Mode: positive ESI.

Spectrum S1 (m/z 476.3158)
79.0543;77 = C6H7+
120.0807;980 = C8H10N+
121.1012;86 = C9H13+
131.0851;90 = C10H11+
166.0864;999 = C9H12NO2+
199.1487;71 = C15H19+
269.2265;103 = C20H29+
293.2255;103 = C22H29+
311.2373;222 = C22H31O+
476.3162;136 = precursor
Identity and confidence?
Tentatively the lipid FA 22:6 amide of phenylalanine (C31H41NO3, [M+H]+). Confidence 0.70. Retention 469 s.

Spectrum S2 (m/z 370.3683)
65.9093;48
74.0603;999 = C3H8NO+
83.0855;70 = C6H11+
184.0733;62
265.8250;55
267.1219;73
306.2276;55
308.2673;63
370.3683;436 = precursor
Identity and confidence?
Ion formula probably C23H48NO2+. Confidence 0.71. Retention 470 s.

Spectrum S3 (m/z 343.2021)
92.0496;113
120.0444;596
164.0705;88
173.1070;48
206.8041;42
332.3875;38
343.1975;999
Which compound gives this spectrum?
Ranked ion formulas (unconfirmed): C20H27N2O3+, score 0.68. The first would be C20H26N2O3 as [M+H]+. If C20H27N2O3+: peaks explained: 173.1070 C11H13N2+, 164.0705 C9H10NO2+, 120.0444 C7H6NO+, 92.0496 C6H6N+. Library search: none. Retention 471 s.

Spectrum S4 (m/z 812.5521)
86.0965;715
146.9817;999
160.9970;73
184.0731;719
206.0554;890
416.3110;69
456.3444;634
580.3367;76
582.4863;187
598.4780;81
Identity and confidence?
Low-mass fragments fit 86.0965 C5H12N+. No confident formula. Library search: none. Retention 474 s.

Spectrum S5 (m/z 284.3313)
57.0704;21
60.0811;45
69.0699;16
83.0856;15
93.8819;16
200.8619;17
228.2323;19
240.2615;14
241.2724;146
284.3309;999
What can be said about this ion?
Ion formula probably C19H42N+. Retention 478 s.

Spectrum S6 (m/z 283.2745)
55.0547;97 = C4H7+
57.0703;80 = C4H9+
69.0703;174 = C5H9+
73.0400;40 = C2H5N2O+
83.0856;121 = C6H11+
85.1015;37
95.0858;39
97.1013;90 = C7H13+
240.2686;999 = C16H34N+ loss of HNCO
283.2760;106 = precursor
Identity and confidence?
Likely formula C17H34N2O ([M+H]+, ion C17H35N2O+). Confidence 0.81. Retention 479 s.
Chance of each structure for C17H34N2O [M+H]+: [(Z)-hexadec-7-enyl]urea, CCCCCCCCC=CCCCCCCNC(N)=O 30%; not listed 70%

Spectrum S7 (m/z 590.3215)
79.0538;57 = C6H7+
86.0964;404 = C5H12N+
91.0543;65 = C7H7+
104.1070;999 = C5H14NO+
146.9816;693 = C2H5NaO4P+
343.1436;54 = C18H25NaO3P+
385.2737;72 = C25H37O3+
407.2549;160
523.6887;62
531.2484;310 = C27H41NaO7P+ loss of C3H9N
Best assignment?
Tentatively the lipid LPC 22:6 (C30H50NO7P, [M+Na]+). Confidence 0.67. Retention 497 s.

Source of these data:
Source given for the study: environmental samples
Acquired on: Q Exactive
Preparation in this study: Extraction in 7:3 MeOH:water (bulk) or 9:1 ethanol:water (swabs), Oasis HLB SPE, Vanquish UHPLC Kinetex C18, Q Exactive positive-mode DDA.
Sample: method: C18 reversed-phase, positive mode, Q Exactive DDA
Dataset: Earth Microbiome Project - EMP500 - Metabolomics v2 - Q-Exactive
